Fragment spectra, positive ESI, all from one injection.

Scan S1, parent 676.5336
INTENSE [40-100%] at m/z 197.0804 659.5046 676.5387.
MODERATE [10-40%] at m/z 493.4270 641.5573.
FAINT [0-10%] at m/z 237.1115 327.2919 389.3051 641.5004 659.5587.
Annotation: Mass differences fit H2O + NH3 to 641.5004. No formula scored well. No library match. Eluted at 480 s.

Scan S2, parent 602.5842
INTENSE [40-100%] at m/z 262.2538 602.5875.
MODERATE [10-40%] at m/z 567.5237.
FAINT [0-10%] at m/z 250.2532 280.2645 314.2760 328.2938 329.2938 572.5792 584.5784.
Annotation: Likely the lipid Cer 40:2;O2 (C40H77NO3, [M+H-H2O]+). (p = 0.70). Eluted at 481 s.
Fragment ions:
- 250.2532 C17H32N+
- 262.2538 C18H32N+
- 280.2645 C18H34NO+
- 572.5792 C39H74NO+
- 584.5784 C40H74NO+
- 602.5875 C40H76NO2+ (precursor)

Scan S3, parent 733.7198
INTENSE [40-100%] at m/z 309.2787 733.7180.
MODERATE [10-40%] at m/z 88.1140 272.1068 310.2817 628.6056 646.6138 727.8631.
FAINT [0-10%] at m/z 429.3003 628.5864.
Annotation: Formula candidates: C47H93N2O3+ (score 0.15, explains 35%). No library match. Eluted at 482 s.

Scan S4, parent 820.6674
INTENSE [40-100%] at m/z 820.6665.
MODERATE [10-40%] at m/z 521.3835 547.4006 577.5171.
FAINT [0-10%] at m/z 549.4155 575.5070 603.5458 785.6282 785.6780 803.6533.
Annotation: Tentative composition C49H90NO8+. Eluted at 482 s.
Fragment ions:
- 521.3835 C31H53O6+
- 547.4006 C33H55O6+
- 549.4155 C33H57O6+
- 575.5070 C37H67O4+
- 577.5171 C37H69O4+
- 785.6282 C49H85O7+
- 820.6665 C49H90NO8+ (precursor)

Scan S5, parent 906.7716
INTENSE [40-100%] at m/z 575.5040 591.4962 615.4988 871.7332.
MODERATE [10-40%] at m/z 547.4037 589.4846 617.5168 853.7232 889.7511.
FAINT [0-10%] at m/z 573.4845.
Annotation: The ion is C55H104NO8+. Eluted at 483 s.

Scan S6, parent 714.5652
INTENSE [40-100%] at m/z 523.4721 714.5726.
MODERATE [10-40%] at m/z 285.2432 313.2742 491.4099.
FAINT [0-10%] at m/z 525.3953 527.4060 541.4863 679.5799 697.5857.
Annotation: Tentative composition C44H76NO6+. Eluted at 485 s.
Fragment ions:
- 285.2432 C17H33O3+
- 313.2742 C19H37O3+
- 491.4099 C31H55O4+
- 523.4721 C33H63O4+
- 714.5726 C44H76NO6+ (precursor)

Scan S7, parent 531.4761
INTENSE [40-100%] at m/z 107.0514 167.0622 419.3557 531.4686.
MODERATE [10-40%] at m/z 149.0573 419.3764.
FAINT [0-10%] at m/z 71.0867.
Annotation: The ion is C35H63O3+. This ion alone may not settle the call. Eluted at 486 s.

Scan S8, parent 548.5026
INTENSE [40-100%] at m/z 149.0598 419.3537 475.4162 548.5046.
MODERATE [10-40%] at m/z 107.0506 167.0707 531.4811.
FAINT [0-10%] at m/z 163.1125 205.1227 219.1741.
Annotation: [M+NH4]+ of C35H62O3; probably Irganox 1076, CCCCCCCCCCCCCCCCCCOC(=O)CCc1cc(C(C)(C)C)c(O)c(C(C)(C)C)c1 or a near isomer. Likely class: Fatty Acyls. (p = 0.87). Eluted at 486 s.
Fragment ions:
- 107.0506 C7H7O+
- 149.0598 C9H9O2+
- 163.1125 C11H15O+
- 167.0707 C9H11O3+
- 205.1227 C13H17O2+
- 219.1741 C15H23O+
- 419.3537 C27H47O3+
- 475.4162 C31H55O3+
- 531.4811 C35H63O3+
- 548.5046 C35H66NO3+ (precursor)
Structure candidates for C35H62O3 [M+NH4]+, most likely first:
- Irganox 1076, CCCCCCCCCCCCCCCCCCOC(=O)CCc1cc(C(C)(C)C)c(O)c(C(C)(C)C)c1 0.39
- octadecyl 3-(2,3-ditert-butyl-4-hydroxyphenyl)propanoate, CCCCCCCCCCCCCCCCCCOC(=O)CCc1ccc(O)c(C(C)(C)C)c1C(C)(C)C 0.03
- something else 0.58

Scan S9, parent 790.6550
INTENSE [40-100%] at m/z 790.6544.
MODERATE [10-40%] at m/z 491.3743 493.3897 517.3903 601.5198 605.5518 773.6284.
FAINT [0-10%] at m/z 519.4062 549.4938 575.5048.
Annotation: Tentative composition C48H88NO7+. Eluted at 487 s.
Fragment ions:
- 491.3743 C30H51O5+
- 493.3897 C30H53O5+
- 517.3903 C32H53O5+
- 519.4062 C32H55O5+
- 575.5048 C37H67O4+
- 601.5198 C39H69O4+
- 605.5518 C39H73O4+
- 773.6284 C48H85O7+
- 790.6544 C48H88NO7+ (precursor)

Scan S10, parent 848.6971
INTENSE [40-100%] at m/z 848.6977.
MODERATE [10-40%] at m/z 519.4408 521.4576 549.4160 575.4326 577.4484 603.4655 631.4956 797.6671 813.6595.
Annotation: Tentative composition C51H94NO8+. Eluted at 488 s.
Fragment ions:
- 519.4408 C33H59O4+
- 521.4576 C33H61O4+
- 549.4160 C33H57O6+
- 575.4326 C35H59O6+
- 577.4484 C35H61O6+
- 603.4655 C37H63O6+
- 631.4956 C39H67O6+
- 813.6595 C51H89O7+
- 848.6977 C51H94NO8+ (precursor)

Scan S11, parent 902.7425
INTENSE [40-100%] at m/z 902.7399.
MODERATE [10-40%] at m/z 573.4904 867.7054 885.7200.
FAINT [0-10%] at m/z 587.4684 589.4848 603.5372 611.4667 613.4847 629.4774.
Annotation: Mass differences fit NH3 to 885.7200, H2O + NH3 to 867.7054. No formula scored well. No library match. Eluted at 488 s.

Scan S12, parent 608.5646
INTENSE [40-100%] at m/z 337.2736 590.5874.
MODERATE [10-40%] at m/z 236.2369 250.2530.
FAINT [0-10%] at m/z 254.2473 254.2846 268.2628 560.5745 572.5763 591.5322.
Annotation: The ion is C38H74NO4+. Likely class: Glycerolipids. (p = 0.91). Eluted at 489 s.
Fragment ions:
- 236.2369 C16H30N+
- 250.2530 C17H32N+
- 254.2846 C17H36N+
- 337.2736 C21H37O3+

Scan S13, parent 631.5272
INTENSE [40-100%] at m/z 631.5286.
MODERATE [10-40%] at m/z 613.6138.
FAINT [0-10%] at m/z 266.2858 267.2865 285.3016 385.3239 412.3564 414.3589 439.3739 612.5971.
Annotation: Tentative composition C38H72NaO5+. This ion alone may not settle the call. Eluted at 489 s.

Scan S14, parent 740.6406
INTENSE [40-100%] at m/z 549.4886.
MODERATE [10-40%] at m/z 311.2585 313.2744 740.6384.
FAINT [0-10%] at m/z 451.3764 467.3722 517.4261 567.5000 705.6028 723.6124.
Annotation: Ion C44H86NO7+, likely [M+NH4]+ of C44H82O7; structure open. Likely class: Glycerolipids. (p = 0.79). Eluted at 489 s.
Fragment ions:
- 311.2585 C19H35O3+
- 313.2744 C19H37O3+
- 549.4886 C35H65O4+
- 740.6384 C44H86NO7+ (precursor)
Structure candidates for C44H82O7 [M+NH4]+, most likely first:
- CCCCCCCCCCCCCCCC(=O)OCC(COC(=O)CCCCCCCCCCCCCCC)OC(=O)CC(C)C(C)C(C)C=O 0.14
- something else 0.86

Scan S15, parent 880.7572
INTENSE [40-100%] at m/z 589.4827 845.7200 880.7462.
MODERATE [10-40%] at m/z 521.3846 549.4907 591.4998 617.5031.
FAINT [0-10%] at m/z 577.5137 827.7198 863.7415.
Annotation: Tentative composition C53H102NO8+. Likely class: Glycerolipids. (p = 0.89). Eluted at 490 s.
Fragment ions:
- 549.4907 C35H65O4+
- 591.4998 C37H67O5+
- 617.5031 C35H69O8+
- 827.7198 C53H95O6+
- 845.7200 C53H97O7+
- 863.7415 C53H99O8+

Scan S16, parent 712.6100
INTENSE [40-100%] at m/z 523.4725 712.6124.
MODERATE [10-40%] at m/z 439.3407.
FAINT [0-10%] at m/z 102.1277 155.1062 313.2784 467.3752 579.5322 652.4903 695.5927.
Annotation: Tentative composition C42H82NO7+. Eluted at 492 s.
Fragment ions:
- 155.1062 C9H15O2+
- 439.3407 C26H47O5+
- 467.3752 C28H51O5+
- 523.4725 C33H63O4+
- 712.6124 C42H82NO7+ (precursor)

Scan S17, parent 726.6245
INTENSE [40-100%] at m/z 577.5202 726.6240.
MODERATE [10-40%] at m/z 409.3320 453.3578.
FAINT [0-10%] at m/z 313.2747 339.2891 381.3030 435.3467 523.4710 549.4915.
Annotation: Tentative composition C43H84NO7+. Eluted at 492 s.
Fragment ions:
- 313.2747 C19H37O3+
- 339.2891 C21H39O3+
- 409.3320 C25H45O4+
- 453.3578 C27H49O5+
- 523.4710 C33H63O4+
- 549.4915 C35H65O4+
- 577.5202 C37H69O4+
- 726.6240 C43H84NO7+ (precursor)

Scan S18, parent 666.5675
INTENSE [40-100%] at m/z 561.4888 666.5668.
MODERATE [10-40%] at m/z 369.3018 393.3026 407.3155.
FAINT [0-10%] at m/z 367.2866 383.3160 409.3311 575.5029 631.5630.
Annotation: Ion C40H76NO6+, likely [M+NH4]+ of C40H72O6; structure open. (p = 0.81). Eluted at 494 s.
Fragment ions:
- 367.2866 C22H39O4+
- 369.3018 C22H41O4+
- 383.3160 C23H43O4+
- 393.3026 C24H41O4+
- 407.3155 C25H43O4+
- 409.3311 C25H45O4+
- 561.4888 C36H65O4+
- 575.5029 C37H67O4+
- 666.5668 C40H76NO6+ (precursor)

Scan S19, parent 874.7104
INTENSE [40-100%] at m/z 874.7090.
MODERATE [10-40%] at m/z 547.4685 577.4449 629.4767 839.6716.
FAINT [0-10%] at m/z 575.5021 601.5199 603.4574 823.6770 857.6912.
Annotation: The ion is C53H96NO8+. Likely class: Glycerolipids. (p = 0.92). Eluted at 496 s.
Fragment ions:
- 575.5021 C37H67O4+
- 577.4449 C35H61O6+
- 601.5199 C39H69O4+
- 629.4767 C39H65O6+
- 857.6912 C53H93O8+
- 874.7090 C53H96NO8+ (precursor)

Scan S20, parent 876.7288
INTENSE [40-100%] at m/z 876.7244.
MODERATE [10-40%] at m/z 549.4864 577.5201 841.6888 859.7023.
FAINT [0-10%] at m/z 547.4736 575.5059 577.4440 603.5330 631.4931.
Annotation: Mass differences fit NH3 to 859.7023. No formula scored well. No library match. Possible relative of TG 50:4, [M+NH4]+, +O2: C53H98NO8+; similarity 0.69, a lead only. Eluted at 496 s.

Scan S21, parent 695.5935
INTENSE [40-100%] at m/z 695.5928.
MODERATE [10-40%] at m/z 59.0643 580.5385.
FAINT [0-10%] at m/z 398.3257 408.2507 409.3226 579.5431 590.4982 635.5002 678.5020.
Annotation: The ion is C41H79N2O6+. This ion alone may not settle the call. Eluted at 497 s.

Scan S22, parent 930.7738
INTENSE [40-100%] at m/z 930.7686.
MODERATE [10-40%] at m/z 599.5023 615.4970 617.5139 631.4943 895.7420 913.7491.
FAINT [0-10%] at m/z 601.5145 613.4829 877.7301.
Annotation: Mass differences fit NH3 to 913.7491, H2O + NH3 to 895.7420. No formula scored well. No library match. Eluted at 498 s.

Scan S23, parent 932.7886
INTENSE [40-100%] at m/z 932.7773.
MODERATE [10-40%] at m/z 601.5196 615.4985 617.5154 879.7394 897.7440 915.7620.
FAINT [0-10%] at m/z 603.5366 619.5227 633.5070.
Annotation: Tentative composition C57H106NO8+. Eluted at 498 s.
Fragment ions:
- 601.5196 C39H69O4+
- 603.5366 C39H71O4+
- 615.4985 C39H67O5+
- 617.5154 C39H69O5+
- 619.5227 C38H69NO5+•
- 633.5070 C39H69O6+
- 915.7620 C57H103O8+

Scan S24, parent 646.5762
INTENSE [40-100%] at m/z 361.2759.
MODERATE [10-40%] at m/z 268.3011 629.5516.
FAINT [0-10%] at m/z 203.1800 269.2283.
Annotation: Tentative composition C41H76NO4+. Eluted at 503 s.
Fragment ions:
- 268.3011 C18H38N+
- 269.2283 C20H29+
- 361.2759 C23H37O3+
- 629.5516 C41H73O4+

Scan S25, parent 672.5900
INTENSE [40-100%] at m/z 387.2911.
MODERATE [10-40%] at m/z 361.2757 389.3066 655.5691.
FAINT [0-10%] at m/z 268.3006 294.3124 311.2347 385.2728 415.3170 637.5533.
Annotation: Ion C43H78NO4+, likely [M+NH4]+ of C43H74O4; structure open. Likely class: Glycerolipids. (p = 0.95). Eluted at 503 s.
Fragment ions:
- 268.3006 C18H38N+
- 361.2757 C23H37O3+
- 387.2911 C25H39O3+
- 389.3066 C25H41O3+
- 655.5691 C43H75O4+

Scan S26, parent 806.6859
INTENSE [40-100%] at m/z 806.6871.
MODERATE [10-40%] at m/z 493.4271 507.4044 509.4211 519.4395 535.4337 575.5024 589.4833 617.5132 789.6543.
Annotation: Tentative composition C49H92NO7+. Eluted at 503 s.
Fragment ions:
- 493.4271 C31H57O4+
- 507.4044 C31H55O5+
- 509.4211 C31H57O5+
- 519.4395 C33H59O4+
- 575.5024 C37H67O4+
- 589.4833 C37H65O5+
- 617.5132 C39H69O5+
- 806.6871 C49H92NO7+ (precursor)

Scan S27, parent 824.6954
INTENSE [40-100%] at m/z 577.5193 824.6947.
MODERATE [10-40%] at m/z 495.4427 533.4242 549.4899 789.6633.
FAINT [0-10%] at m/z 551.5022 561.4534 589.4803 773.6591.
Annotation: Tentative composition C49H94NO8+. This ion alone may not settle the call. (p = 0.68). Eluted at 503 s.
Fragment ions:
- 495.4427 C31H59O4+
- 549.4899 C35H65O4+
- 551.5022 C35H67O4+
- 577.5193 C37H69O4+
- 773.6591 C48H87NO6+•
- 789.6633 C49H89O7+
- 824.6947 C49H94NO8+ (precursor)

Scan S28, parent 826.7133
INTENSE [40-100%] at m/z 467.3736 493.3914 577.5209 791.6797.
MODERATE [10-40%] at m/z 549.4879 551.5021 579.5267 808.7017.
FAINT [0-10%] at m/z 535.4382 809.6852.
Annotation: Tentative composition C49H96NO8+. This scan alone may not settle the call. (p = 0.68). Eluted at 504 s.
Fragment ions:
- 467.3736 C28H51O5+
- 549.4879 C35H65O4+
- 551.5021 C35H67O4+
- 577.5209 C37H69O4+
- 791.6797 C49H91O7+
- 808.7017 C49H94NO7+
- 809.6852 C49H93O8+

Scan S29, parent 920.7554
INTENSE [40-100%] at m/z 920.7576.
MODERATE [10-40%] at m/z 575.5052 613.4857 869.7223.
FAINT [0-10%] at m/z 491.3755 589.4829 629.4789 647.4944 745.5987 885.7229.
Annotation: Tentative composition C55H102NO9+. Eluted at 504 s.
Fragment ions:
- 491.3755 C30H51O5+
- 575.5052 C37H67O4+
- 589.4829 C37H65O5+
- 647.4944 C39H67O7+
- 745.5987 C46H81O7+
- 885.7229 C55H97O8+
- 920.7576 C55H102NO9+ (precursor)

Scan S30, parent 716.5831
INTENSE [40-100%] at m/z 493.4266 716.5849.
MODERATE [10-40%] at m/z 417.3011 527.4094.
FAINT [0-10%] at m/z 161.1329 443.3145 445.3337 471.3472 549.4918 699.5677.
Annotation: Tentative composition C44H78NO6+. Eluted at 505 s.
Fragment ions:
- 161.1329 C12H17+
- 417.3011 C26H41O4+
- 493.4266 C31H57O4+
- 527.4094 C34H55O4+
- 716.5849 C44H78NO6+ (precursor)

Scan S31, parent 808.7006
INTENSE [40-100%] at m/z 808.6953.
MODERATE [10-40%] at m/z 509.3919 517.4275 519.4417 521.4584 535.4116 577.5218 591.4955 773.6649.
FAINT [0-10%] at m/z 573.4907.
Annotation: Mass differences fit H2O + NH3 to 773.6649. No formula scored well. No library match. Eluted at 505 s.

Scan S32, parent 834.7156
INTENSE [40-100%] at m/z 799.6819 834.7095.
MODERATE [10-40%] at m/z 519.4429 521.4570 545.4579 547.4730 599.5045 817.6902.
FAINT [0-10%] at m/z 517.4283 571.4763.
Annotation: Mass differences fit NH3 to 817.6902, H2O + NH3 to 799.6819. No formula scored well. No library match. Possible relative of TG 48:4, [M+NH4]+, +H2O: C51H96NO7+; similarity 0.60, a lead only. Eluted at 506 s.

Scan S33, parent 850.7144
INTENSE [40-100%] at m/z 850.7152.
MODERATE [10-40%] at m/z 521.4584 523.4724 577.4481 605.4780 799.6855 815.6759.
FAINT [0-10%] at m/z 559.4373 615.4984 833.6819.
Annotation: Ion C51H96NO8+, likely [M+NH4]+ of C51H92O8; structure open. (p = 0.79). Eluted at 506 s.
Fragment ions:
- 521.4584 C33H61O4+
- 523.4724 C33H63O4+
- 577.4481 C35H61O6+
- 605.4780 C37H65O6+
- 815.6759 C51H91O7+
- 850.7152 C51H96NO8+ (precursor)

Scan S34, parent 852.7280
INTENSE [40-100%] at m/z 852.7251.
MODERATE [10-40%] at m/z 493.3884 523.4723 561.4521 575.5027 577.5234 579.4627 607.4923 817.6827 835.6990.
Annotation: Tentative composition C51H98NO8+. Eluted at 506 s.
Fragment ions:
- 493.3884 C30H53O5+
- 523.4723 C33H63O4+
- 575.5027 C37H67O4+
- 577.5234 C37H69O4+
- 579.4627 C35H63O6+
- 607.4923 C37H67O6+
- 852.7251 C51H98NO8+ (precursor)

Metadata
Sample origin: Homo sapiens
Method: positive ion mode
Treatment: vehicle control (untreated)
Material: white adipose tissue
Dataset: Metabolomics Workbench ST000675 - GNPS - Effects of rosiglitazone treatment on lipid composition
